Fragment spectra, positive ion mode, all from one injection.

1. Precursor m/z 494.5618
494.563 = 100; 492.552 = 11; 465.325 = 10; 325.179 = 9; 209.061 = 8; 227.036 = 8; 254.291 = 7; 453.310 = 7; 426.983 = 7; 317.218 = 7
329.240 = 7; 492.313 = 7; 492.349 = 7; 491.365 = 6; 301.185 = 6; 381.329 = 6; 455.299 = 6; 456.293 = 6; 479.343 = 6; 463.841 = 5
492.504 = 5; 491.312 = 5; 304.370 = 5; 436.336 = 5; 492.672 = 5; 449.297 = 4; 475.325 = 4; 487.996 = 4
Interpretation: Best ion formula, uncertain: C34H72N+. This scan alone may not settle the call. Observed at 13.1 min.

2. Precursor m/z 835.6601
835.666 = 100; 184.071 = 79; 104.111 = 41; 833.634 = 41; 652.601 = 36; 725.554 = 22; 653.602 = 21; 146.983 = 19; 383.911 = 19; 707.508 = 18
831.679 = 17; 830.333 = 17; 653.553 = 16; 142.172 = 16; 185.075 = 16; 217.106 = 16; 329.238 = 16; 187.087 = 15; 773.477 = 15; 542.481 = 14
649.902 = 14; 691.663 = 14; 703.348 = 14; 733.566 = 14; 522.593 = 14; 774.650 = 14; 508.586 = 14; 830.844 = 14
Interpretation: Best ion formula, uncertain: C47H93N2NaO6P+. This scan alone may not settle the call. Estimated probability 0.74. Observed at 13.1 min.
Assigned peaks: m/z 835.666 C47H93N2NaO6P+ precursor; m/z 733.566 C41H79N2NaO5P+; m/z 707.508 C38H73N2NaO6P+; m/z 522.593 C36H76N+; m/z 508.586 C35H74N+

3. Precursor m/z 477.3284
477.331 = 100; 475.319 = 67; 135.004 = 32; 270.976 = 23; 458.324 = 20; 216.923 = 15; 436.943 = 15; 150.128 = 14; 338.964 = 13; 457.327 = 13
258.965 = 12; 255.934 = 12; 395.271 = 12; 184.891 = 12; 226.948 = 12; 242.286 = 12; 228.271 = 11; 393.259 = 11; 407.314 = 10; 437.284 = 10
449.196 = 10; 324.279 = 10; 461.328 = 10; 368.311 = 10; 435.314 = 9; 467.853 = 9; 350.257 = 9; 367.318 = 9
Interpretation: Losses from the precursor: C2H2O to 435.314. By mass alone: 150.128 C10H16N+. Observed at 13.1 min.

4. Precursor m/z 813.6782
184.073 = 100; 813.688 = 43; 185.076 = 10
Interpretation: Ion C47H94N2O6P+, likely [M+H]+ of C47H93N2O6P; structure open. This scan alone may not settle the call. Estimated probability 0.75. Observed at 13.1 min.
Assigned peaks: m/z 813.688 C47H94N2O6P+ precursor; m/z 184.073 C5H15NO4P+

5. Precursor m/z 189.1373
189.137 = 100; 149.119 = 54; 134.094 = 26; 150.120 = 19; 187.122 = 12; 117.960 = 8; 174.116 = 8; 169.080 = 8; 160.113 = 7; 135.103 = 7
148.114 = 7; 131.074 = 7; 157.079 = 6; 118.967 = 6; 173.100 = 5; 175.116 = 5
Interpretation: Ion formula C12H17N2+; adduct and structure open. This scan alone may not settle the call. Estimated probability 0.96. Observed at 13.2 min.
Assigned peaks: m/z 189.137 C12H17N2+ precursor; m/z 160.113 C11H14N+; m/z 148.114 C10H14N+

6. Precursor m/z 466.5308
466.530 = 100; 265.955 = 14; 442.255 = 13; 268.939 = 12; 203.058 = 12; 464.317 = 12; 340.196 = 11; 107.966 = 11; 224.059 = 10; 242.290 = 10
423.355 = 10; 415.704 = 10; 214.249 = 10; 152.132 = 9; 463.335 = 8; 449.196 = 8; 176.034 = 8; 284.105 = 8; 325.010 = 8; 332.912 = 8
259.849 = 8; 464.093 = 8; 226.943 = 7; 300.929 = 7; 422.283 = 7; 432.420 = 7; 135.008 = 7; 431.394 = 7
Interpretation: Best ion formula, uncertain: C32H68N+. This scan alone may not settle the call. Observed at 13.2 min.

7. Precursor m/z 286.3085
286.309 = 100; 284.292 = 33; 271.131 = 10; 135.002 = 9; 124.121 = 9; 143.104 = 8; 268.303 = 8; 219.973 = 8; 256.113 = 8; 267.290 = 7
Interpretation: Tentative formulas, best first: C18H40NO+ (score 0.09, explains 29%). Observed at 13.2 min.

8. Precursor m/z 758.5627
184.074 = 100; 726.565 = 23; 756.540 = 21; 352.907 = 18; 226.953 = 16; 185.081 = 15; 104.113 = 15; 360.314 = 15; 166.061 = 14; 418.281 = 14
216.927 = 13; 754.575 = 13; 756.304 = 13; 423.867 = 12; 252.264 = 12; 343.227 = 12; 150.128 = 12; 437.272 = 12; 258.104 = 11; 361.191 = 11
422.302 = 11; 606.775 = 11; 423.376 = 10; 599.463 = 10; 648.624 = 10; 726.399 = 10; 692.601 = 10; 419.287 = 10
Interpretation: Best ion formula, uncertain: C42H81NO8P+. This scan alone may not settle the call. Observed at 13.2 min.

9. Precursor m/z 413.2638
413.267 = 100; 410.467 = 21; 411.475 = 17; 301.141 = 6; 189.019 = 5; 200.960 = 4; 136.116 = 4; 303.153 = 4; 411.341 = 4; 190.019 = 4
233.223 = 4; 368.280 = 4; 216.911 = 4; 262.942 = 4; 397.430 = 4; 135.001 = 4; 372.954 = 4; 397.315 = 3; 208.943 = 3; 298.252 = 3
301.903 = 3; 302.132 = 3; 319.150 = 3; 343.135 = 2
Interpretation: Best ion formula, uncertain: C24H38NaO4+. This scan alone may not settle the call. Observed at 13.3 min.

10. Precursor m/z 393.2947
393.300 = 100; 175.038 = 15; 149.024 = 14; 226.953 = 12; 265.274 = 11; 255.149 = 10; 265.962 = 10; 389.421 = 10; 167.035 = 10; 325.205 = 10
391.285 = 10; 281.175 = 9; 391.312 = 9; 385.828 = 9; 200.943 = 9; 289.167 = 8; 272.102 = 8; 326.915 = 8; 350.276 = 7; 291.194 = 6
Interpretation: Best ion formula, uncertain: C22H42NaO4+. This scan alone may not settle the call. Observed at 13.3 min.

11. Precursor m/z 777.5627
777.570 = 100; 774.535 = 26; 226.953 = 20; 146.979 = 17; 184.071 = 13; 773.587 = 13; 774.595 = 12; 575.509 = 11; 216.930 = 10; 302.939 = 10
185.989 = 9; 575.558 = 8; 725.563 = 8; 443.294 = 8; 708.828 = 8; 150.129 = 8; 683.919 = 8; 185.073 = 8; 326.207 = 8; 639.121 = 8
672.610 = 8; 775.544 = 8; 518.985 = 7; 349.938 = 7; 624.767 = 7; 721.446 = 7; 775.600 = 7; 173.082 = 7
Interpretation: By mass alone: 150.129 C10H16N+. Observed at 13.3 min.

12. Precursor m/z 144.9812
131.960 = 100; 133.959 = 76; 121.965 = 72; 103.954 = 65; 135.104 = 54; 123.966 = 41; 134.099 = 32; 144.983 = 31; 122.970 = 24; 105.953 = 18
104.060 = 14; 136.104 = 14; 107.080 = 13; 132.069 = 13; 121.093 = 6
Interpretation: Likely inorganic or metal-containing ion. Estimated probability 0.80. Observed at 13.4 min.

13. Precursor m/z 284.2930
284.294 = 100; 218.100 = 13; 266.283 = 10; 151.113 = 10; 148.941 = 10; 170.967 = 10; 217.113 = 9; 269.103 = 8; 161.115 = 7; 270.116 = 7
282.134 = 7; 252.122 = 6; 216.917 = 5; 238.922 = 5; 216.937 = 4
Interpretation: Best ion formula, uncertain: C18H38NO+. This scan alone may not settle the call. Observed at 13.5 min.

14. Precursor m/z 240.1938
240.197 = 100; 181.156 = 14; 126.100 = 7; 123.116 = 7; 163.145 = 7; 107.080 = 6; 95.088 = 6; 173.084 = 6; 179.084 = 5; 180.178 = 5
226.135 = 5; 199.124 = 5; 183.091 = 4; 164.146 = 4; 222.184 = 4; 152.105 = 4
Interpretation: Best ion formula, uncertain: C14H26NO2+. This scan alone may not settle the call. Observed at 13.5 min.

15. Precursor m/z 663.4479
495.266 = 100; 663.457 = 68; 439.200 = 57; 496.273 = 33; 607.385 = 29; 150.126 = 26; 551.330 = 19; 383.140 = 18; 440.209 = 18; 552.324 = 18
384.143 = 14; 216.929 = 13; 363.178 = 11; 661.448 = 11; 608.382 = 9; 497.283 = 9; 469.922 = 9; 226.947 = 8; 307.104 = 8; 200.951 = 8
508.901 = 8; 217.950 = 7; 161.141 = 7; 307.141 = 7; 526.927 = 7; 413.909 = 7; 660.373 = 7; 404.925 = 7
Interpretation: Tentatively Tris(2,4-di-tert-butylphenyl)phosphate, CC(C)(C)c1ccc(OP(=O)(Oc2ccc(C(C)(C)C)cc2C(C)(C)C)Oc2ccc(C(C)(C)C)cc2C(C)(C)C)c(C(C)(C)C)c1 (C42H63O4P, [M+H]+). This scan alone may not settle the call. Estimated probability 0.70. Observed at 13.5 min.
Assigned peaks: m/z 663.457 C42H64O4P+ precursor; m/z 607.385 C38H56O4P+; m/z 551.330 C34H48O4P+; m/z 497.283 C30H42O4P+; m/z 495.266 C30H40O4P+; m/z 439.200 C26H32O4P+; m/z 383.140 C22H24O4P+; m/z 363.178 C27H23O+
Chance of each structure for C42H63O4P [M+H]+: Tris(2,4-di-tert-butylphenyl)phosphate, CC(C)(C)c1ccc(OP(=O)(Oc2ccc(C(C)(C)C)cc2C(C)(C)C)Oc2ccc(C(C)(C)C)cc2C(C)(C)C)c(C(C)(C)C)c1, p=0.70; tris(2,6-ditert-butylphenyl) phosphate, CC(C)(C)c1cccc(C(C)(C)C)c1OP(=O)(Oc1c(C(C)(C)C)cccc1C(C)(C)C)Oc1c(C(C)(C)C)cccc1C(C)(C)C, p=0.03; tris(2,5-ditert-butylphenyl) phosphate, CC(C)(C)c1ccc(C(C)(C)C)c(OP(=O)(Oc2cc(C(C)(C)C)ccc2C(C)(C)C)Oc2cc(C(C)(C)C)ccc2C(C)(C)C)c1, p=0.03; something else, p=0.24

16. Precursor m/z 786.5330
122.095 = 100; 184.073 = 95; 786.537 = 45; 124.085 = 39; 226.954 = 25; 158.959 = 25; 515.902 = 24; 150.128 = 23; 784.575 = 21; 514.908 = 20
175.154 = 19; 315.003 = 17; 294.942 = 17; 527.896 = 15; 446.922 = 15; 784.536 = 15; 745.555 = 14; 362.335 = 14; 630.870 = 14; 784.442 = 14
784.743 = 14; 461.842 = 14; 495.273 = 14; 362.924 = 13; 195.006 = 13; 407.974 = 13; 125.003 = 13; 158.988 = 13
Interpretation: Best ion formula, uncertain: C42H77NO10P+. Observed at 13.6 min.

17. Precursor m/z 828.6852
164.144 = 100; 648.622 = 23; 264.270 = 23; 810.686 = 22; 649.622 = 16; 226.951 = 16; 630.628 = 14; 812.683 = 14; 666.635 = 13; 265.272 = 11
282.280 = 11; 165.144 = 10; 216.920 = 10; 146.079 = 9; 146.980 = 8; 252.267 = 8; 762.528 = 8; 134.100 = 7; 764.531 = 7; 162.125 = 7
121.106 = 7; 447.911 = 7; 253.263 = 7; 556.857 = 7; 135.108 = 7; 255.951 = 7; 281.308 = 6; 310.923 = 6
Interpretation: A weak lead: HexCer 42:1;O3, C48H93NO9, [M+H]+. This scan alone may not settle the call. Estimated probability 0.51. Observed at 13.6 min.
Assigned peaks: m/z 810.686 C48H92NO8+; m/z 666.635 C42H84NO4+; m/z 649.622 C46H81O+; m/z 648.622 C42H82NO3+; m/z 282.280 C18H36NO+; m/z 264.270 C18H34N+; m/z 252.267 C17H34N+; m/z 164.144 C11H18N+

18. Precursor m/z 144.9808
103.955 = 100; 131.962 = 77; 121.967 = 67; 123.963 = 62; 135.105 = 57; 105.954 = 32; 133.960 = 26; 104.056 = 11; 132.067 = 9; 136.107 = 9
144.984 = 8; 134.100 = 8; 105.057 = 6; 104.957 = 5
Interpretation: Likely inorganic or metal-containing ion. Estimated probability 0.80. Observed at 13.7 min.

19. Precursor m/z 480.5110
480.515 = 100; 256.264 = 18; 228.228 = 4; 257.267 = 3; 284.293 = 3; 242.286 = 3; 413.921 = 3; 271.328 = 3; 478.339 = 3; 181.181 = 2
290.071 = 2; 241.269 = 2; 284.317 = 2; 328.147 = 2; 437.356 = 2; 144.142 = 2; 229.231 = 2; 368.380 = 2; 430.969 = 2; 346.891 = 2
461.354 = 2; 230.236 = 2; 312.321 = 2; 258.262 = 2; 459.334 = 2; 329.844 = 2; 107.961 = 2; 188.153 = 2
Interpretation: Best ion formula, uncertain: C32H66NO+. This scan alone may not settle the call. Observed at 13.7 min.

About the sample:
Sample origin: Actinomyces bovis
Mass spectrometer: maXis
Material: biofilm extract
Data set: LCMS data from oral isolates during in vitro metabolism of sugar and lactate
